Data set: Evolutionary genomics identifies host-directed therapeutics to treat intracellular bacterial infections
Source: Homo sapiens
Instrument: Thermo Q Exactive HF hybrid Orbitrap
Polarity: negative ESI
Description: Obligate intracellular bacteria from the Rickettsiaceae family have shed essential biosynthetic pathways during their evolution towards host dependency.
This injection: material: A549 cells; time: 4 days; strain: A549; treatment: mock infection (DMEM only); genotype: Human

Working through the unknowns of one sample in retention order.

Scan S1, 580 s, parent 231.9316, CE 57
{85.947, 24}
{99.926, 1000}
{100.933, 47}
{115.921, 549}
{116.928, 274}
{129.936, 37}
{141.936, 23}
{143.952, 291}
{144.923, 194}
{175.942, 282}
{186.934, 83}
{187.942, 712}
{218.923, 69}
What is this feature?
Likely inorganic or metal-containing ion. Estimated probability 0.80.

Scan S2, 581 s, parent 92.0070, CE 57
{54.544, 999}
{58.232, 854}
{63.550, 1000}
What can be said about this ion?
Tentative composition C2H3O4-. The selected precursor is its M+1 isotope peak.

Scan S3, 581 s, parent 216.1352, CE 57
{78.959, 131}
{83.995, 43}
{87.056, 78} "C3H7N2O- loss of C6H11NO2"
{96.969, 100}
{111.991, 35}
{145.098, 189} "C6H13N2O2- loss of C3H5NO"
{155.119, 41} "C8H15N2O- loss of CH3NO2"
{159.132, 35}
{172.145, 266} "C8H18N3O- loss of CO2"
{207.100, 38}
{216.135, 1000} "C9H18N3O3- (precursor)"
Identity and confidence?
[M-H]- of C9H19N3O3; probably Ala-Lys, CC(N)C(=O)NC(CCCCN)C(=O)O or a near isomer. Likely class: Carboxylic acids and derivatives. Estimated probability 0.71.
Structure candidates for C9H19N3O3 [M-H]-, most likely first: Ala-Lys, CC(N)C(=O)NC(CCCCN)C(=O)O (71%) | something else (29%)
